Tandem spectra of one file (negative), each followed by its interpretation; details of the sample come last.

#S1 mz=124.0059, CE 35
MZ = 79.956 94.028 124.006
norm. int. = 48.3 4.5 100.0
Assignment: Ion formula C2H6NO3S-; adduct and structure open. RT = 590 s

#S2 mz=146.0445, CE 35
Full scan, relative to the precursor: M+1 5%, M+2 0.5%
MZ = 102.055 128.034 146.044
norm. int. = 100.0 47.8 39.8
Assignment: Ion formula C5H8NO4-; adduct and structure open. A better scan would help confirm this. RT = 596 s

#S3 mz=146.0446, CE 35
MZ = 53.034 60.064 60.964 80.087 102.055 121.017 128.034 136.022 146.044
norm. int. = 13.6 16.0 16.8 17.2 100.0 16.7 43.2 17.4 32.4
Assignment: Best ion formula, uncertain: C5H8NO4-. The spectrum may be mixed. RT = 620 s

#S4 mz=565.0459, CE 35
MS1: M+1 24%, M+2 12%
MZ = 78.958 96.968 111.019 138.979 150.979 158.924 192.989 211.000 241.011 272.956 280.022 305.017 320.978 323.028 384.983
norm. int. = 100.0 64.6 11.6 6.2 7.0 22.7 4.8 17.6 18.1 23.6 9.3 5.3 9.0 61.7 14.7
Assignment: [M-H]- of C15H24N2O17P2; probably Uridine diphosphate glucose, O=c1nc(O)ccn1C1OC(COP(=O)(O)OP(=O)(O)OC2OC(CO)C(O)C(O)C2O)C(O)C1O or a near isomer. RT = 583 s

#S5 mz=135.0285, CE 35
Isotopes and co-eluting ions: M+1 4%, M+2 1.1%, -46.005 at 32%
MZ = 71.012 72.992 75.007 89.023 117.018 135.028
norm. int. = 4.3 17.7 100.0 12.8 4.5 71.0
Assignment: Ion formula C4H7O5-; adduct and structure open. RT = 603 s

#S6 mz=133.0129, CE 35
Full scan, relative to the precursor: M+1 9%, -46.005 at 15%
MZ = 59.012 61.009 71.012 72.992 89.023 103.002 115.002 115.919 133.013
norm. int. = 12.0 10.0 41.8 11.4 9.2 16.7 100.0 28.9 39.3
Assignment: Best ion formula, uncertain: C4H5O5-. This spectrum alone may not be enough to confirm it. RT = 611 s

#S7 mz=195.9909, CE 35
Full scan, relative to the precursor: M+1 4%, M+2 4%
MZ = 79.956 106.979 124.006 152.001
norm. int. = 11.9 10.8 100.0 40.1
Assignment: Ion C4H6NO6S-, likely [M-H]- of C4H7NO6S; structure open. RT = 563 s

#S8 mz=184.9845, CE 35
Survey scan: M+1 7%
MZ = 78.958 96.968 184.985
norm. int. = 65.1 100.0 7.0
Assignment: Likely inorganic or metal-containing ion. A better scan would help confirm this. RT = 600 s

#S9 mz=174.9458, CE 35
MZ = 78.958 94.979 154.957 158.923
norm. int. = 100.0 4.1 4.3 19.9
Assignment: Likely inorganic or metal-containing ion. A better scan would help confirm this. RT = 613 s

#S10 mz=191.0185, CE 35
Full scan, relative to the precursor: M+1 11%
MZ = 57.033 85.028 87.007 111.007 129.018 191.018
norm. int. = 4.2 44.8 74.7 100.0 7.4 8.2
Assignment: Ion formula C6H7O7-; adduct and structure open. A better scan would help confirm this. RT = 583 s

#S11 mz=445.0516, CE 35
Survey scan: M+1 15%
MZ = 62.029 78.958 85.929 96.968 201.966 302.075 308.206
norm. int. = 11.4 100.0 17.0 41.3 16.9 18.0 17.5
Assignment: Best ion formula, uncertain: C11H19N4O11P2-. RT = 569 s

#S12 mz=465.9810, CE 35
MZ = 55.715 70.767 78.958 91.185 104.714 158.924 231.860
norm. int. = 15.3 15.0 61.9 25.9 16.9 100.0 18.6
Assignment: Ion formula C9H15N3O13P3-; adduct and structure open. Some main peaks are unassigned, so the spectrum may be mixed. RT = 604 s

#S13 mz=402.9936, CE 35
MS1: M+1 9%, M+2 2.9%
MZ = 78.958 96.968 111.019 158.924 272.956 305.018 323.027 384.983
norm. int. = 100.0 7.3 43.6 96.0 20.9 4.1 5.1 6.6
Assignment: Likely Uridine 5'-diphosphate, O=c1ccn(C2OC(COP(=O)(O)OP(=O)(O)O)C(O)C2O)c(=O)[nH]1 (C9H14N2O12P2, [M-H]-). RT = 569 s

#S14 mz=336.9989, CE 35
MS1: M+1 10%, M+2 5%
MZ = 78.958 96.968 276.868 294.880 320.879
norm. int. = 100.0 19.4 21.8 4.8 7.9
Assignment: Likely inorganic or metal-containing ion. RT = 586 s

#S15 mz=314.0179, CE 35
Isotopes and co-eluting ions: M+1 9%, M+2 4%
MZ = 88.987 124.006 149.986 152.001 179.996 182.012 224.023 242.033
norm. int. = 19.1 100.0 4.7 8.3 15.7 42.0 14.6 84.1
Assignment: Ion formula C8H12NO10S-; adduct and structure open. RT = 563 s.
Fragment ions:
- 182.012 = C4H8NO5S-
- 224.023 = C6H10NO6S- (C2H2O4 lost)
- 242.033 = C6H12NO7S- (C2O3 lost)

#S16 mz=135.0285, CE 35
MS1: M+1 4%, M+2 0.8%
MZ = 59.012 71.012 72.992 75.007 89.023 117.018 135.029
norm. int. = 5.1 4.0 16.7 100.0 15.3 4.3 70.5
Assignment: Ion formula C4H7O5-; adduct and structure open. RT = 566 s

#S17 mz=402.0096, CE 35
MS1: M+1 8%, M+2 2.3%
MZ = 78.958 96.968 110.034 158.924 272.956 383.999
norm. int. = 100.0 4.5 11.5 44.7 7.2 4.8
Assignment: Ion formula C9H14N3O11P2-; adduct and structure open. A better scan would help confirm this. RT = 596 s

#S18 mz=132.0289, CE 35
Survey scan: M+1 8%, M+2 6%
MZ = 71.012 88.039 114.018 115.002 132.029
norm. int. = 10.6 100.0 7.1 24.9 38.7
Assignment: Best ion formula, uncertain: C4H6NO4-. A better scan would help confirm this. RT = 589 s

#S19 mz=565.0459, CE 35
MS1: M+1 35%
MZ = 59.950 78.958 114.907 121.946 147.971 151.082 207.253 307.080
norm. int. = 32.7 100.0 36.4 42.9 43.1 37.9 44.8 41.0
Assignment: Best ion formula, uncertain: C15H23N2O17P2-. Some main peaks are unassigned, so the spectrum may be mixed. RT = 610 s

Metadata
Species: Mus musculus
Instrument: Thermo Q Exactive Orbitrap
Study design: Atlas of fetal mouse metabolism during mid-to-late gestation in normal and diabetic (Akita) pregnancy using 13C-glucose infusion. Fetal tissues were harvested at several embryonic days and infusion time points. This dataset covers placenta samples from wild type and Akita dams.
Material: placenta
Method: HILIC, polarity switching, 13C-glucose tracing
Genotype: wild type
This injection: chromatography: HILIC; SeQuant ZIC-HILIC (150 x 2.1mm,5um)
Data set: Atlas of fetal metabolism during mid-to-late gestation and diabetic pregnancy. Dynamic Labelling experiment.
